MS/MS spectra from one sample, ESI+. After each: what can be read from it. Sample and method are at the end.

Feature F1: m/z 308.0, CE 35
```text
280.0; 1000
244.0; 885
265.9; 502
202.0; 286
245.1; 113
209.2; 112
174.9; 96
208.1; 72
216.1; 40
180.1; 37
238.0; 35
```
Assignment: Likely inorganic or metal-containing ion. This scan alone may not settle the call. tR 0.6 min.

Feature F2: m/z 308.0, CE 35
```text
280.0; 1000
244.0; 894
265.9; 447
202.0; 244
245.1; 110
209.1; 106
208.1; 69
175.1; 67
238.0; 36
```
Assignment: Likely inorganic or metal-containing ion. This scan alone may not settle the call. tR 1.0 min.

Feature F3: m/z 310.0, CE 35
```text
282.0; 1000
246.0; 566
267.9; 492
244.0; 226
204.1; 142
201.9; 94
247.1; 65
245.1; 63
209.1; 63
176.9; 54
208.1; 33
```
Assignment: Likely inorganic or metal-containing ion. This scan alone may not settle the call. tR 1.5 min.

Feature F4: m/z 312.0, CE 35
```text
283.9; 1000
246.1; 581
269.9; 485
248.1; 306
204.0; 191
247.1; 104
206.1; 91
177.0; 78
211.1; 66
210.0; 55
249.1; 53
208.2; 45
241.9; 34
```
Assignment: Likely metal adduct ion. This scan alone may not settle the call. tR 1.6 min.

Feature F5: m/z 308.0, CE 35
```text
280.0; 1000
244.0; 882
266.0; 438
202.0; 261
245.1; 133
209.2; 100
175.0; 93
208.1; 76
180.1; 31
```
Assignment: Likely inorganic or metal-containing ion. This scan alone may not settle the call. tR 1.7 min.

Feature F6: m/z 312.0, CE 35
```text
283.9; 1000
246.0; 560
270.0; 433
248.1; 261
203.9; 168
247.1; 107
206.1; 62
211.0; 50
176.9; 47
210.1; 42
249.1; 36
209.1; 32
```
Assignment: Likely inorganic or metal-containing ion. This scan alone may not settle the call. tR 2.2 min.

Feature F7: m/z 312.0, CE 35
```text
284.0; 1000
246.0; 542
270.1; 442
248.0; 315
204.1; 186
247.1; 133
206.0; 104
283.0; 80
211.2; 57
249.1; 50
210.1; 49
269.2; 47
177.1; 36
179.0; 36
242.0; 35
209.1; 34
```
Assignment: Likely inorganic or metal-containing ion. This scan alone may not settle the call. tR 2.6 min.

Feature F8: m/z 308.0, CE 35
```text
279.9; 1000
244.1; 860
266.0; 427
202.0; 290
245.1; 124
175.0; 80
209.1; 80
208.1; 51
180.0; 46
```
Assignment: Likely inorganic or metal-containing ion. This scan alone may not settle the call. tR 2.8 min.

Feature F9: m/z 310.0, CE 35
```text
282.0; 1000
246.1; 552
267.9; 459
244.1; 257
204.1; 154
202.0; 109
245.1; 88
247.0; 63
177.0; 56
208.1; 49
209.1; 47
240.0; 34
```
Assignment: Likely inorganic or metal-containing ion. This scan alone may not settle the call. tR 2.8 min.

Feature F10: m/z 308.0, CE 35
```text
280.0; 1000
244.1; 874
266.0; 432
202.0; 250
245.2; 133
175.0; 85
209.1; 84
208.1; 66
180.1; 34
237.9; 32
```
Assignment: Likely inorganic or metal-containing ion. This scan alone may not settle the call. tR 3.2 min.

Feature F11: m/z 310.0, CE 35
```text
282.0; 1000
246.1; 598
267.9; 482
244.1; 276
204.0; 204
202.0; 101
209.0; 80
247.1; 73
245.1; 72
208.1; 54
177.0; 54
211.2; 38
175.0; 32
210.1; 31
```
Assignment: Likely inorganic or metal-containing ion. This scan alone may not settle the call. tR 3.8 min.

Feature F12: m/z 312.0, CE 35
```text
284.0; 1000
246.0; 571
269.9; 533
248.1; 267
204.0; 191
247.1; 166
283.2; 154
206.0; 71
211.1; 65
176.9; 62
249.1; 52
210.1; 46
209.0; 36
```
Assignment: Likely inorganic or metal-containing ion. This scan alone may not settle the call. tR 3.8 min.

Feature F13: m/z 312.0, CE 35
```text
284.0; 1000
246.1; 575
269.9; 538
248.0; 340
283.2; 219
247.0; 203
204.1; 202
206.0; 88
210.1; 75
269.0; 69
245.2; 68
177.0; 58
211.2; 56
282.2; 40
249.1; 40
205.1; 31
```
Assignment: Likely inorganic or metal-containing ion. This scan alone may not settle the call. tR 4.5 min.

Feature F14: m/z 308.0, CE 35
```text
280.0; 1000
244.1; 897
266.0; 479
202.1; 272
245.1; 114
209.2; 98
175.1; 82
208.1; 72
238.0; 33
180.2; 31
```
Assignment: Likely inorganic or metal-containing ion. This scan alone may not settle the call. tR 4.6 min.

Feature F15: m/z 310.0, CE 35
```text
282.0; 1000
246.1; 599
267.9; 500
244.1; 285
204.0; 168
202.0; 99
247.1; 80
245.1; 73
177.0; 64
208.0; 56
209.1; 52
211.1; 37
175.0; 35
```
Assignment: Likely inorganic or metal-containing ion. tR 4.6 min.

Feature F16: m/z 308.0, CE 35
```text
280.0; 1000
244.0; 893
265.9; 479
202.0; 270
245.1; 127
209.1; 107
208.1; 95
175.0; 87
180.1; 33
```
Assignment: Likely inorganic or metal-containing ion. This scan alone may not settle the call. tR 5.2 min.

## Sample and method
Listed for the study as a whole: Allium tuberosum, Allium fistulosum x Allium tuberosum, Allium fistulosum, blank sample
Acquired on: LTQ-FT (Thermo Fisher Scientific)
Run details: organism: Allium fistulosum; cultivar: Nissatonegi; tissue: leaf
Title: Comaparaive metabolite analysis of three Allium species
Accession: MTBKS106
